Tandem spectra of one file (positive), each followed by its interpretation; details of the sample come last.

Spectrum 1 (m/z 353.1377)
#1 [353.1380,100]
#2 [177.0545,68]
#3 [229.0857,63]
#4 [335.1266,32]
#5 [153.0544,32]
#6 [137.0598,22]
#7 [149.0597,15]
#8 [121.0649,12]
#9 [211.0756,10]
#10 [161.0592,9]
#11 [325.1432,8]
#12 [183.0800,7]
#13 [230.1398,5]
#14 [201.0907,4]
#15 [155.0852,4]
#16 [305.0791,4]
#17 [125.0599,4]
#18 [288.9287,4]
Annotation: Ion C21H21O5+, likely [M+H]+ of C21H20O5; structure open. It comes off at 367 s.
Structure candidates for C21H20O5 [M+H]+, most likely first: COc1ccc(C2COc3c(ccc4c3C=CC(C)(C)O4)C2=O)c(O)c1 20%; Lespeflorin G12, COc1ccc2c(c1)OCC1c3cc(O)c4c(c3OC21)C=CC(C)(C)O4 6%; something else 74%
Fragment ions: 353.1380 = C21H21O5+ precursor; 325.1432 = C20H21O4+ loss of CO; 229.0857 = C14H13O3+; 211.0756 = C14H11O2+; 201.0907 = C13H13O2+; 183.0800 = C13H11O+; 177.0545 = C10H9O3+; 161.0592 = C10H9O2+; 155.0852 = C12H11+; 153.0544 = C8H9O3+; 149.0597 = C9H9O2+; 137.0598 = C8H9O2+; 125.0599 = C7H9O2+; 121.0649 = C8H9O+

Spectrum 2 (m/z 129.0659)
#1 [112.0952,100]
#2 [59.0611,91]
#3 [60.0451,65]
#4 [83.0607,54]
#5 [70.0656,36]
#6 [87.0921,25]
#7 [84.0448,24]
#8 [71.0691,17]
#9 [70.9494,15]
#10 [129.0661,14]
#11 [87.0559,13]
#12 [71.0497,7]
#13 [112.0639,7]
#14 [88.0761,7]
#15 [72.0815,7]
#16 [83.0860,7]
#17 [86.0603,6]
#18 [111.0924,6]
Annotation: Composition C5H9N2O2+; not identified further. It comes off at 677 s.
Fragment ions: 129.0661 = C5H9N2O2+ precursor; 87.0559 = C3H7N2O+ loss of C2H2O; 86.0603 = C4H8NO+ loss of HNCO; 84.0448 = C4H6NO+ loss of CH3NO; 83.0607 = C4H7N2+ loss of CH2O2; 71.0497 = C4H7O+ loss of CH2N2O; 70.0656 = C4H8N+ loss of CHNO2; 60.0451 = C2H6NO+ loss of C3H3NO; 59.0611 = C2H7N2+ loss of C3H2O2

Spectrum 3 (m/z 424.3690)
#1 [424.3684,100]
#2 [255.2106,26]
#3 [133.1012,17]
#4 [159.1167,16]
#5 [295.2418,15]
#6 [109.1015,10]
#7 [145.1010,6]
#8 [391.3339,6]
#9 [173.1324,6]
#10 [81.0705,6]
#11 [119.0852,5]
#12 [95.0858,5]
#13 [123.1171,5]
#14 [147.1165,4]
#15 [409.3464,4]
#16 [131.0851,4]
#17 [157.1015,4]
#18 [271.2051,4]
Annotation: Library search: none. Tentative formulas, best first: C28H46N3+ 0.38. Fragments with one fitting formula: 173.1324 C13H17+, 159.1167 C12H15+, 157.1015 C12H13+, 147.1165 C11H15+, 145.1010 C11H13+, 133.1012 C10H13+, 131.0851 C10H11+, 123.1171 C9H15+, 119.0852 C9H11+, 109.1015 C8H13+, 95.0858 C7H11+, 81.0705 C6H9+. It comes off at 623 s.

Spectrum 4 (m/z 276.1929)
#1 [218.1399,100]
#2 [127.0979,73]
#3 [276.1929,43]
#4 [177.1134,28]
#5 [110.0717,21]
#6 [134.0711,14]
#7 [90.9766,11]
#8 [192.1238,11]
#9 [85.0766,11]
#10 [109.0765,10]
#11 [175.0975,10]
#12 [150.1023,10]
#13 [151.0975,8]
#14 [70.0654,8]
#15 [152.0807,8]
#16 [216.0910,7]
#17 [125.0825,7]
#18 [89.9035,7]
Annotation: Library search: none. Formula: undetermined. Fragments with one fitting formula: 127.0979 C5H11N4+, 125.0825 C5H9N4+, 85.0766 C4H9N2+, 70.0654 C4H8N+. It comes off at 726 s.

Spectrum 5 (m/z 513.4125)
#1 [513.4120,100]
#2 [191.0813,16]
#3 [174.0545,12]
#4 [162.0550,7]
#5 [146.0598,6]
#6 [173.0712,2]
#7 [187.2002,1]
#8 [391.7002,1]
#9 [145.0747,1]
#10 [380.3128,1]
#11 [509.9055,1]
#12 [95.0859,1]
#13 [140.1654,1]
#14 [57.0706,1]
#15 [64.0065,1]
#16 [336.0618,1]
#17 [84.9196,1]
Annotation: Composition C28H58NaO6+; not identified further. This ion alone may not settle the call. It comes off at 564 s.

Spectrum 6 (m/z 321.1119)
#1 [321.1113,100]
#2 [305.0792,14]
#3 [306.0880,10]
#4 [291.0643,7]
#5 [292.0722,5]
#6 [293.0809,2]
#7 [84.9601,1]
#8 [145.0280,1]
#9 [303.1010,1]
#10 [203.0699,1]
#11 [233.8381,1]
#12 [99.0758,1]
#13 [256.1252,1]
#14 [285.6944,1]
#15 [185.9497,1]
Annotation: Best ion formula, uncertain: C20H17O4+. It comes off at 334 s.

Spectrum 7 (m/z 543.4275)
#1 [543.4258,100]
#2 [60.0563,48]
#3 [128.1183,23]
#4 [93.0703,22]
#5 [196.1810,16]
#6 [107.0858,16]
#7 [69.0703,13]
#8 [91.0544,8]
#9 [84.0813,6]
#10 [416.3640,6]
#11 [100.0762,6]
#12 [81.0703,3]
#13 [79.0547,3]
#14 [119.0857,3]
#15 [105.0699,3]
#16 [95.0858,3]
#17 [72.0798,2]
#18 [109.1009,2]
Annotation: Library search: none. Formula: undetermined. Fragments with one fitting formula: 128.1183 C6H14N3+, 119.0857 C9H11+, 107.0858 C8H11+, 105.0699 C8H9+, 100.0762 C5H10NO+, 95.0858 C7H11+, 93.0703 C7H9+, 91.0544 C7H7+, 84.0813 C5H10N+, 81.0703 C6H9+, 79.0547 C6H7+, 69.0703 C5H9+. Often a marker: 91.0544 (benzyl or tropylium); isomers are possible. It comes off at 424 s.

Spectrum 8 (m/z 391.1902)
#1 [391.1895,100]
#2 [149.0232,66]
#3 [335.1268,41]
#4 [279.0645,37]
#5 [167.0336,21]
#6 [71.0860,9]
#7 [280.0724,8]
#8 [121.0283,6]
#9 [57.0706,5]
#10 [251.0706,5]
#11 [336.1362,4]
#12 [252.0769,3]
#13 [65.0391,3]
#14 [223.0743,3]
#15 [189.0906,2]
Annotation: [M+H]+ of C25H26O4; a weak lead is Erysubin F, CC(C)=CCc1cc(-c2coc3c(CC=C(C)C)c(O)ccc3c2=O)ccc1O or something close to it. Class: Isoflavonoids. It comes off at 380 s.
Fragment ions: 391.1895 = C25H27O4+ precursor; 280.0724 = C17H12O4+•; 279.0645 = C17H11O4+; 251.0706 = C16H11O3+; 167.0336 = C8H7O4+; 149.0232 = C8H5O3+; 121.0283 = C7H5O2+; 71.0860 = C5H11+; 57.0706 = C4H9+

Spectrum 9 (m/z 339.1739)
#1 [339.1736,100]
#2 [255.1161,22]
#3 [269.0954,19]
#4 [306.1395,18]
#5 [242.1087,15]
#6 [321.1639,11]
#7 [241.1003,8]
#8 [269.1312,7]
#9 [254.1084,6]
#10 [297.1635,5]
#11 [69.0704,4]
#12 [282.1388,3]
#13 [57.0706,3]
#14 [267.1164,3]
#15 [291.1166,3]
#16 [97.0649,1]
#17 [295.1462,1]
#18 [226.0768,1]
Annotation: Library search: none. Tentative formulas, best first: C17H27N2O3S+ 0.73. The first would be C17H26N2O3S as [M+H]+. Under C17H27N2O3S+: fragments: 321.1639 C17H25N2O2S+, 297.1635 C15H25N2O2S+, 291.1166 C15H19N2O2S+, 269.1312 C13H21N2O2S+, 269.0954 C12H17N2O3S+, 267.1164 C13H19N2O2S+, 255.1161 C12H19N2O2S+, 241.1003 C11H17N2O2S+, 97.0649 C6H9O+, 69.0704 C5H9+, 57.0706 C4H9+. Losses from the precursor: H2O to 321.1639, C2H2O to 297.1635. It comes off at 475 s.

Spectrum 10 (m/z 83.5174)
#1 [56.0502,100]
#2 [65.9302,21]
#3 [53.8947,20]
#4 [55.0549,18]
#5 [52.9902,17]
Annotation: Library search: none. Formula: undetermined. It comes off at 432 s.

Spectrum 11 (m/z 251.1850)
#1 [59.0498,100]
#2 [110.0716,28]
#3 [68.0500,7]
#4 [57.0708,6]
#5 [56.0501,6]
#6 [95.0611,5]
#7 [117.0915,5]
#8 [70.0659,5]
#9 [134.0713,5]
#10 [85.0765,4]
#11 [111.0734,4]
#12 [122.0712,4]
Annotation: Best ion formula, uncertain: C12H27O5+. Class: Organooxygen compounds. It comes off at 712 s.
Structure candidates for C12H26O5 [M+H]+, most likely first: Tetrapropylene glycol, CC(O)COC(C)COC(C)COC(C)CO 39%; 3-[3-[3-(3-hydroxypropoxy)propoxy]propoxy]propan-1-ol, OCCCOCCCOCCCOCCCO 3%; something else 58%
Fragment ions: 117.0915 = C6H13O2+; 59.0498 = C3H7O+; 57.0708 = C4H9+

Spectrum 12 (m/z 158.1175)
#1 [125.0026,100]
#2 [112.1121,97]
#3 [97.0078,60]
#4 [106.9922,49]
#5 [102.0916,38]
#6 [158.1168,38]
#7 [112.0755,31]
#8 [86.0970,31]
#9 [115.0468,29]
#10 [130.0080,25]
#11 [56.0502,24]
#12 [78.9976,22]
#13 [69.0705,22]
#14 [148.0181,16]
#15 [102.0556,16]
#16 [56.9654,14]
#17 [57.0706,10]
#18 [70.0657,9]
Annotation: Composition C8H16NO2+; not identified further. It comes off at 401 s.

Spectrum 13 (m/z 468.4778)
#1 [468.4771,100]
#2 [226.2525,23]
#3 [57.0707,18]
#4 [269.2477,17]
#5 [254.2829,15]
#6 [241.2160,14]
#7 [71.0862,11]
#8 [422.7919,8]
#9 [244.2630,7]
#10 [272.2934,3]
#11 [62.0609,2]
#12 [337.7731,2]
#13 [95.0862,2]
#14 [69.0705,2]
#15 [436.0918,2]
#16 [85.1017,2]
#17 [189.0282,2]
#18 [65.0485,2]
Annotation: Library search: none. Formula: undetermined. Fragments with one fitting formula: 95.0862 C7H11+, 85.1017 C6H13+, 71.0862 C5H11+, 69.0705 C5H9+. It comes off at 722 s.

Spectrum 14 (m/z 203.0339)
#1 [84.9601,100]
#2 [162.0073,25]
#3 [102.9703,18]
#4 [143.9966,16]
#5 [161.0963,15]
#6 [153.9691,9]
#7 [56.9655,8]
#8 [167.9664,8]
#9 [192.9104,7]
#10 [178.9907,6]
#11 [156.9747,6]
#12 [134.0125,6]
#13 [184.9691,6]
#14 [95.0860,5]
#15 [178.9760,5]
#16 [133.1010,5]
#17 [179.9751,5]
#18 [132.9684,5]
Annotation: Likely inorganic or metal-containing ion. It comes off at 749 s.

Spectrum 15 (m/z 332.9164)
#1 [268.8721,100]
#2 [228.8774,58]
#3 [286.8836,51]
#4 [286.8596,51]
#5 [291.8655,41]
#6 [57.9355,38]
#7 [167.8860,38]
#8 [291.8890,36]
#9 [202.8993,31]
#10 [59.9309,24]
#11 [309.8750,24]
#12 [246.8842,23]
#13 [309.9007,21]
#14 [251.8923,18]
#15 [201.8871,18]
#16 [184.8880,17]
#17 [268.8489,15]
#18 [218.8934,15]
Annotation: Likely inorganic or metal-containing ion. It comes off at 729 s.

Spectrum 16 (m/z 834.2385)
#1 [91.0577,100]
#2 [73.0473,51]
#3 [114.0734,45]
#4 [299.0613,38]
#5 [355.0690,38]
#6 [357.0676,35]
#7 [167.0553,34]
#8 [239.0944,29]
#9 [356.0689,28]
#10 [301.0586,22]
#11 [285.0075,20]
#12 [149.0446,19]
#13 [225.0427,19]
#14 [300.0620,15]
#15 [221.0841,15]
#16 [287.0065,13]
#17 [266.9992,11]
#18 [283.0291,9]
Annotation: Likely siloxane background ion. It comes off at 626 s.

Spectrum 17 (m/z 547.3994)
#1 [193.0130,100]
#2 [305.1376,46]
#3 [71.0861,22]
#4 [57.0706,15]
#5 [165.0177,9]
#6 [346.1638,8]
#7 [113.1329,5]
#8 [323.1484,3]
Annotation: Ion C33H55O6+, likely [M+H]+ of C33H54O6; structure open. Class: Benzene and substituted derivatives. It comes off at 635 s.
Structure candidates for C33H54O6 [M+H]+, most likely first: Tris(2-ethylhexyl)trimellitate, CCCCC(CC)COC(=O)c1ccc(C(=O)OCC(CC)CCCC)c(C(=O)OCC(CC)CCCC)c1 30%; tris(6-methylheptyl) benzene-1,2,4-tricarboxylate, CC(C)CCCCCOC(=O)c1ccc(C(=O)OCCCCCC(C)C)c(C(=O)OCCCCCC(C)C)c1 12%; trioctyl benzene-1,2,4-tricarboxylate, CCCCCCCCOC(=O)c1ccc(C(=O)OCCCCCCCC)c(C(=O)OCCCCCCCC)c1 11%; tris(2-ethylhexyl) benzene-1,2,3-tricarboxylate, CCCCC(CC)COC(=O)c1cccc(C(=O)OCC(CC)CCCC)c1C(=O)OCC(CC)CCCC 4%; tris(6-methylheptyl) benzene-1,2,3-tricarboxylate, CC(C)CCCCCOC(=O)c1cccc(C(=O)OCCCCCC(C)C)c1C(=O)OCCCCCC(C)C 4%; something else 39%
Fragment ions: 305.1376 = C17H21O5+; 193.0130 = C9H5O5+; 165.0177 = C8H5O4+; 113.1329 = C8H17+; 71.0861 = C5H11+; 57.0706 = C4H9+

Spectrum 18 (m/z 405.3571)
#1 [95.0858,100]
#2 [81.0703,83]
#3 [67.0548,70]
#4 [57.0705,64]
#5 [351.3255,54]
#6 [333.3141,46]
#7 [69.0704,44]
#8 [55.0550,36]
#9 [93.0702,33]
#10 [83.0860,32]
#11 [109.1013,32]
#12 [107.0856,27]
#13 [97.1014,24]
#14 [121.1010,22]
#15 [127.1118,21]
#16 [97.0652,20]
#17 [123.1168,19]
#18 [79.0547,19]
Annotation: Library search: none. Tentative formulas, best first: C23H49O5+ 0.74. The first would be C23H48O5 as [M+H]+. Under C23H49O5+: fragments: 351.3255 C23H43O2+, 127.1118 C8H15O+, 123.1168 C9H15+, 121.1010 C9H13+, 109.1013 C8H13+, 107.0856 C8H11+, 97.1014 C7H13+, 97.0652 C6H9O+, 95.0858 C7H11+, 93.0702 C7H9+, 83.0860 C6H11+, 81.0703 C6H9+, 79.0547 C6H7+, 69.0704 C5H9+, 67.0548 C5H7+, 57.0705 C4H9+, 55.0550 C4H7+. Losses from the precursor: 3 H2O to 351.3255. It comes off at 328 s.

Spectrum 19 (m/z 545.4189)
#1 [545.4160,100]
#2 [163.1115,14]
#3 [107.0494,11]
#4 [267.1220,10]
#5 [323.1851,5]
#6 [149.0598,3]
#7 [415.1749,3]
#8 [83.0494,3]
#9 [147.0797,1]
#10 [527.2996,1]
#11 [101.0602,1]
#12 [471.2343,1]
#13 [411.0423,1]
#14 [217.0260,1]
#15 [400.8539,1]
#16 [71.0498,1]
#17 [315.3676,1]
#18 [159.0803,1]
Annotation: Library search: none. Formula: undetermined. Fragments with one fitting formula: 107.0494 C7H7O+, 101.0602 C5H9O2+, 83.0494 C5H7O+, 71.0498 C4H7O+. It comes off at 480 s.

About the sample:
Acquired on: Q Exactive Plus
State: PA
Method: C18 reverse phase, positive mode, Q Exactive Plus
Material: backyard soil
Extract: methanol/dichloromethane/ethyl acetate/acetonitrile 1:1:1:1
Setting: city: Limerick
Study: Universtiy of Oklahoma USA soils 2019
